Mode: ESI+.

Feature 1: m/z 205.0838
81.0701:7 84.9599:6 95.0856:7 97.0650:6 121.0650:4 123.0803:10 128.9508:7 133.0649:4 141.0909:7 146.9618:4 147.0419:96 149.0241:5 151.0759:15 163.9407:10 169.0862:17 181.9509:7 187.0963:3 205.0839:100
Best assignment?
Best ion formula, uncertain: C10H14NaO3+. Retention time: 1.3 min.
Fragment ions: 205.0839 = C10H14NaO3+ (precursor); 169.0862 = C9H13O3+ (loss of CHNa); 151.0759 = C9H11O2+ (loss of CH3NaO); 147.0419 = C7H8NaO2+ (loss of C3H6O); 141.0909 = C8H13O2+ (loss of C2HNaO); 97.0650 = C6H9O+; 95.0856 = C7H11+; 81.0701 = C6H9+

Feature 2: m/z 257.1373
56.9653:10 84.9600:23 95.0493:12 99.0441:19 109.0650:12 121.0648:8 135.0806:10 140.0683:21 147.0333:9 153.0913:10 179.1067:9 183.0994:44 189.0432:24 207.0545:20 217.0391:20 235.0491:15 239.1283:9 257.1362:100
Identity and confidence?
By mass alone: 135.0806 C9H11O+, 109.0650 C7H9O+, 99.0441 C5H7O2+, 95.0493 C6H7O+. Retention time: 1.6 min.

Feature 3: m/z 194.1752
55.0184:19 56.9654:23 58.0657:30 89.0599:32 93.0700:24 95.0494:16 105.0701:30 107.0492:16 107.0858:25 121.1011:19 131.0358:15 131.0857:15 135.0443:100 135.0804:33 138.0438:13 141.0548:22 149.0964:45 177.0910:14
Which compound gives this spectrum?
Best ion formula, uncertain: C9H24NO3+. This spectrum alone may not be enough to confirm it. Retention time: 1.5 min.

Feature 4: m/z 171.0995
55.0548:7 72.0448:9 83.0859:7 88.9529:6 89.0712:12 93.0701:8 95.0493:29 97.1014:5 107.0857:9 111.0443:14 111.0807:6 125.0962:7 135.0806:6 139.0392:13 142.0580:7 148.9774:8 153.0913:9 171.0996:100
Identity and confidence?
The ion is C7H16NaO3+. This ion alone may not settle the call. Retention time: 1.5 min.

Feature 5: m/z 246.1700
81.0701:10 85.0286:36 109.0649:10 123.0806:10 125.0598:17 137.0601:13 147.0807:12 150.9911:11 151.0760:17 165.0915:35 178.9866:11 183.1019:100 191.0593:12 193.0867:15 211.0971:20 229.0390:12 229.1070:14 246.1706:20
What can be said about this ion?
Best ion formula, uncertain: C12H24NO4+. Retention time: 1.5 min.
Fragment ions: 246.1706 = C12H24NO4+ (precursor); 183.1019 = C10H15O3+ (loss of C2H9NO); 165.0915 = C10H13O2+ (loss of C2H11NO2); 151.0760 = C9H11O2+ (loss of C3H13NO2); 147.0807 = C10H11O+ (loss of C2H13NO3); 125.0598 = C7H9O2+; 109.0649 = C7H9O+; 85.0286 = C4H5O2+; 81.0701 = C6H9+

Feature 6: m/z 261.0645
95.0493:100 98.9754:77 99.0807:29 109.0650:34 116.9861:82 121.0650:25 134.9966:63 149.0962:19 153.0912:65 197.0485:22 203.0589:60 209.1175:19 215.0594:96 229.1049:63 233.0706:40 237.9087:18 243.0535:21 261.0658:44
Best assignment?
Likely calcium adduct ion: CaC9H17O6+. Retention time: 1.4 min.

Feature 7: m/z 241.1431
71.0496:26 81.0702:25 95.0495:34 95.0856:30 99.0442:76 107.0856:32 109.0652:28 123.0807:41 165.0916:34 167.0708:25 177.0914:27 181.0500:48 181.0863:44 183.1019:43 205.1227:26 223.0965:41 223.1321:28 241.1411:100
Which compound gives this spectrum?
Losses from the precursor: H2O to 223.1321, 2 H2O to 205.1227, C6H10O4 to 95.0856. By mass alone: 109.0652 C7H9O+, 107.0856 C8H11+, 99.0442 C5H7O2+, 95.0856 C7H11+, 95.0495 C6H7O+, 81.0702 C6H9+, 71.0496 C4H7O+. Retention time: 1.4 min.

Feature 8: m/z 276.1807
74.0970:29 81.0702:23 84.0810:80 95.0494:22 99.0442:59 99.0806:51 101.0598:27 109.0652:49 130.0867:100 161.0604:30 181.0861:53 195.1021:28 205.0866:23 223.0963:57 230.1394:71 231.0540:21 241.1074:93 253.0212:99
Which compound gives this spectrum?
Ion C13H26NO5+, likely [M+H]+ of C13H25NO5; structure open. This scan alone may not settle the call. Retention time: 1.4 min.
Fragment ions: 230.1394 = C11H20NO4+ (loss of C2H6O); 195.1021 = C11H15O3+ (loss of C2H11NO2); 181.0861 = C10H13O3+ (loss of C3H13NO2); 130.0867 = C6H12NO2+; 109.0652 = C7H9O+; 101.0598 = C5H9O2+; 99.0806 = C6H11O+; 99.0442 = C5H7O2+; 95.0494 = C6H7O+; 84.0810 = C5H10N+; 81.0702 = C6H9+; 74.0970 = C4H12N+

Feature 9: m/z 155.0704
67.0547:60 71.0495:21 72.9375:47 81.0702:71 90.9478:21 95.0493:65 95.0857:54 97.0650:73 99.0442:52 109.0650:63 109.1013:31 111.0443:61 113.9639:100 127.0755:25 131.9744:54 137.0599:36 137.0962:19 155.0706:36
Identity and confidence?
The ion is C8H11O3+. Retention time: 1.3 min.
Fragment ions: 155.0706 = C8H11O3+ (precursor); 137.0599 = C8H9O2+ (loss of H2O); 127.0755 = C7H11O2+ (loss of CO); 111.0443 = C6H7O2+ (loss of C2H4O); 109.0650 = C7H9O+ (loss of CH2O2); 99.0442 = C5H7O2+ (loss of C3H4O); 97.0650 = C6H9O+ (loss of C2H2O2); 95.0493 = C6H7O+ (loss of C2H4O2); 81.0702 = C6H9+ (loss of C2H2O3); 71.0495 = C4H7O+ (loss of C4H4O2); 67.0547 = C5H7+ (loss of C3H4O3)

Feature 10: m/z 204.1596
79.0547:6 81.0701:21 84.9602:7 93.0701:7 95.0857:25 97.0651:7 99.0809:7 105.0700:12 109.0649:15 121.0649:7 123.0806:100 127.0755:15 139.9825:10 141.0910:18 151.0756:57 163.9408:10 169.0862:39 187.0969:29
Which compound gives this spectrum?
Ion C10H22NO3+, likely [M+NH4]+ of C10H18O3; structure open. Retention time: 1.4 min.
Fragment ions: 141.0910 = C8H13O2+ (loss of C2H9NO); 127.0755 = C7H11O2+ (loss of C3H11NO); 109.0649 = C7H9O+ (loss of C3H13NO2); 105.0700 = C8H9+ (loss of C2H13NO3); 99.0809 = C6H11O+; 97.0651 = C6H9O+; 95.0857 = C7H11+; 93.0701 = C7H9+; 81.0701 = C6H9+; 79.0547 = C6H7+

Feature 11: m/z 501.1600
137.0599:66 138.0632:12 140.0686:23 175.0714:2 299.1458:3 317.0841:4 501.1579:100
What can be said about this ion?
[M+Na]+ of C20H30O13; a weak lead is Kelampayoside A, COc1cc(OC2OC(COC3OCC(O)(CO)C3O)C(O)C(O)C2O)cc(OC)c1OC or something close to it. Retention time: 1.6 min.
Structure candidates for C20H30O13 [M+Na]+, most likely first: 0.14 Kelampayoside A, COc1cc(OC2OC(COC3OCC(O)(CO)C3O)C(O)C(O)C2O)cc(OC)c1OC; 0.04 COc1cc(OC2OC(COC3OCC(O)C(O)C3O)C(O)C(O)C2O)cc(OC)c1OC; 0.82 not listed
Fragment ions: 501.1579 = C20H30NaO13+ (precursor); 317.0841 = C11H18NaO9+; 299.1458 = C13H24NaO6+; 137.0599 = C8H9O2+

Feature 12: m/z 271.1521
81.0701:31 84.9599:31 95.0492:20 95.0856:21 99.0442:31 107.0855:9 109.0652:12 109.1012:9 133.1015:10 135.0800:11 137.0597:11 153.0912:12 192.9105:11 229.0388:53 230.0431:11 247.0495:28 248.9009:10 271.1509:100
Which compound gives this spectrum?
By mass alone: 133.1015 C10H13+, 109.1012 C8H13+, 107.0855 C8H11+, 95.0856 C7H11+, 95.0492 C6H7O+, 81.0701 C6H9+. Retention time: 1.4 min.

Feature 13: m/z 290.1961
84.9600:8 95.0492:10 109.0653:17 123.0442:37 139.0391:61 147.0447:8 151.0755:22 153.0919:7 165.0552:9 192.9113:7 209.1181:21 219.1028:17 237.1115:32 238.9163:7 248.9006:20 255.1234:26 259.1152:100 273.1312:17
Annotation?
Unknown. Retention time: 1.4 min.

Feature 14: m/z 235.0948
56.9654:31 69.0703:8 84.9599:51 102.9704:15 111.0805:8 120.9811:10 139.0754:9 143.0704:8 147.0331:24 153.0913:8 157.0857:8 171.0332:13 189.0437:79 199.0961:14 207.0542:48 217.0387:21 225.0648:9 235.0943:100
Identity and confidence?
Best ion formula, uncertain: C11H16NaO4+. This scan alone may not settle the call. Much of the strong signal is not assigned to this ion. Retention time: 1.6 min.

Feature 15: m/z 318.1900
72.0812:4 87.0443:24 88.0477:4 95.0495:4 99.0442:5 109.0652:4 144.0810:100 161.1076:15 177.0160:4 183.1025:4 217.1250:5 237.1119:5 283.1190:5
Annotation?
Best ion formula, uncertain: C15H28NO6+. This scan alone may not settle the call. Retention time: 1.3 min.
Fragment ions: 237.1119 = C13H17O4+ (loss of C2H11NO2); 144.0810 = C10H10N+; 109.0652 = C7H9O+; 99.0442 = C5H7O2+; 87.0443 = C4H7O2+; 72.0812 = C4H10N+

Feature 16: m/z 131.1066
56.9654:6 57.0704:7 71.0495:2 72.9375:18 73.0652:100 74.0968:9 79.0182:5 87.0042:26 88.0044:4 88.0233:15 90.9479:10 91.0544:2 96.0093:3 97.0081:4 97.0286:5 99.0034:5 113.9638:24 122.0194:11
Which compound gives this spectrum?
Ion C7H15O2+, likely [M+H]+ of C7H14O2; structure open. Retention time: 1.6 min.
Structure candidates for C7H14O2 [M+H]+, most likely first: 0.27 4-methoxy-4-methylpentan-2-one, COC(C)(C)CC(C)=O; 0.03 and trans-2-Isopropyl-4-methyl-1,3-dioxolane, CC1COC(C(C)C)O1; 0.70 not listed
Fragment ions: 73.0652 = C4H9O+ (loss of C3H6O); 57.0704 = C4H9+ (loss of C3H6O2)

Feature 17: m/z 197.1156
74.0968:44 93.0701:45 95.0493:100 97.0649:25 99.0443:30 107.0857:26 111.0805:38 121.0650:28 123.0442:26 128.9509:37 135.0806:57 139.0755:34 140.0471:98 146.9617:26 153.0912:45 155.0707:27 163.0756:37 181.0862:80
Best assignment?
By mass alone: 135.0806 C9H11O+, 123.0442 C7H7O2+, 121.0650 C8H9O+, 111.0805 C7H11O+, 107.0857 C8H11+, 99.0443 C5H7O2+, 97.0649 C6H9O+, 95.0493 C6H7O+, 93.0701 C7H9+, 74.0968 C4H12N+. Retention time: 1.5 min.

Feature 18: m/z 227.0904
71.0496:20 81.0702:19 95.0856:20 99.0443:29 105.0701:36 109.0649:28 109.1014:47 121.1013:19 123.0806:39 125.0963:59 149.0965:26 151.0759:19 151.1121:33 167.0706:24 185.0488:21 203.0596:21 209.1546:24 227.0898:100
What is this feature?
Losses from the precursor: C2H4O2 to 167.0706. By mass alone: 151.1121 C10H15O+, 151.0759 C9H11O2+, 149.0965 C10H13O+, 109.1014 C8H13+, 109.0649 C7H9O+, 105.0701 C8H9+, 99.0443 C5H7O2+, 95.0856 C7H11+, 81.0702 C6H9+, 71.0496 C4H7O+. Retention time: 1.5 min.

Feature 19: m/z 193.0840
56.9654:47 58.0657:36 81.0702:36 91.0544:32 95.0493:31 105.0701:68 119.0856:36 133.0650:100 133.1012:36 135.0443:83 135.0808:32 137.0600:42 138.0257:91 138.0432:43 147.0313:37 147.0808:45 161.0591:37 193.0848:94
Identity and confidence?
Best ion formula, uncertain: C9H14NaO3+. This spectrum alone may not be enough to confirm it. Retention time: 1.4 min.
Fragment ions: 193.0848 = C9H14NaO3+ (precursor); 137.0600 = C8H9O2+ (loss of CH5NaO); 135.0808 = C9H11O+ (loss of H3NaO2); 133.0650 = C9H9O+ (loss of H5NaO2); 119.0856 = C9H11+ (loss of H3NaO3); 105.0701 = C8H9+ (loss of CH5NaO3); 95.0493 = C6H7O+ (loss of C3H7NaO2); 91.0544 = C7H7+; 81.0702 = C6H9+

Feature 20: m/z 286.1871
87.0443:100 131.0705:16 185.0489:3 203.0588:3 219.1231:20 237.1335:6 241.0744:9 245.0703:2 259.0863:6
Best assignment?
Best ion formula, uncertain: C11H28NO7+. This scan alone may not settle the call. Retention time: 1.3 min.
Structure candidates for C11H24O7 [M+NH4]+, most likely first: 0.10 COC(O)COCCOCCOCCOCCO; 0.90 not listed
Fragment ions: 237.1335 = C10H21O6+ (loss of CH7NO); 219.1231 = C10H19O5+ (loss of CH9NO2); 131.0705 = C6H11O3+; 87.0443 = C4H7O2+

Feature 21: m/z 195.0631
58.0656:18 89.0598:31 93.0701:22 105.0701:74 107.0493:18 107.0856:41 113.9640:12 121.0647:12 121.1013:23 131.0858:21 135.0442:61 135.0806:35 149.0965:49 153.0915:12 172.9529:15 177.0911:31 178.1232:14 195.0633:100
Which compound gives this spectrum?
By mass alone: 93.0701 C7H9+, 89.0598 C4H9O2+, 58.0656 C3H8N+. Commonly read as 89.0598 (polyethylene glycol unit), though other structures fit. Retention time: 1.3 min.

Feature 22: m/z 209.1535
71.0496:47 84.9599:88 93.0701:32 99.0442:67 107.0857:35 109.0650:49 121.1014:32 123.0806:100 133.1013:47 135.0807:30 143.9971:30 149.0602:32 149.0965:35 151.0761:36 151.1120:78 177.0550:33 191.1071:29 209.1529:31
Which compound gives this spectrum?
Ion C13H21O2+, likely [M+H]+ of C13H20O2; structure open. Retention time: 1.6 min.
Fragment ions: 209.1529 = C13H21O2+ (precursor); 151.1120 = C10H15O+ (loss of C3H6O); 151.0761 = C9H11O2+ (loss of C4H10); 149.0965 = C10H13O+ (loss of C3H8O); 135.0807 = C9H11O+ (loss of C4H10O); 133.1013 = C10H13+ (loss of C3H8O2); 109.0650 = C7H9O+; 107.0857 = C8H11+; 99.0442 = C5H7O2+; 93.0701 = C7H9+; 71.0496 = C4H7O+

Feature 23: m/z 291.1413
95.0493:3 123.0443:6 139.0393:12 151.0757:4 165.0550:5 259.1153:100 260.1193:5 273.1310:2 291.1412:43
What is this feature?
Best ion formula, uncertain: C11H24NaO7+. This ion alone may not settle the call. Retention time: 1.3 min.
Fragment ions: 291.1412 = C11H24NaO7+ (precursor); 259.1153 = C10H20NaO6+ (loss of CH4O); 139.0393 = C7H7O3+; 123.0443 = C7H7O2+

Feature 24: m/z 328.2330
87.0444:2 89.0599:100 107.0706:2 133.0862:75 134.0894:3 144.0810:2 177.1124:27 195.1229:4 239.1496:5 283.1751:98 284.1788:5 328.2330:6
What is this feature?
Tentatively CCOCCOCCOCCOCCOCCOCCO (C14H30O7, [M+NH4]+). Retention time: 1.5 min.
Structure candidates for C14H30O7 [M+NH4]+, most likely first: 0.63 CCOCCOCCOCCOCCOCCOCCO; 0.37 not listed
Fragment ions: 328.2330 = C14H34NO7+ (precursor); 283.1751 = C12H27O7+ (loss of C2H7N); 239.1496 = C10H23O6+ (loss of C4H11NO); 195.1229 = C8H19O5+; 177.1124 = C8H17O4+; 133.0862 = C6H13O3+; 89.0599 = C4H9O2+

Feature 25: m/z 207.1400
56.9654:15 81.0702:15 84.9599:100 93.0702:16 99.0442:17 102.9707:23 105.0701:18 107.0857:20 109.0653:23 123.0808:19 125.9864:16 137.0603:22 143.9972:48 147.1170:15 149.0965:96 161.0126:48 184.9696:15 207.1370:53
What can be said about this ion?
By mass alone: 149.0965 C10H13O+, 147.1170 C11H15+, 137.0603 C8H9O2+, 109.0653 C7H9O+, 107.0857 C8H11+, 105.0701 C8H9+, 99.0442 C5H7O2+, 93.0702 C7H9+, 81.0702 C6H9+. Retention time: 1.4 min.

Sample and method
Source: Homo sapiens
Instrument: Q Exactive
Extract: ethanol-water (9:1)
Material: vagina
Clinical group: healthy
Method: C18 positive ESI, Q Exactive
Dataset: Amerindians UrbanizationGradient
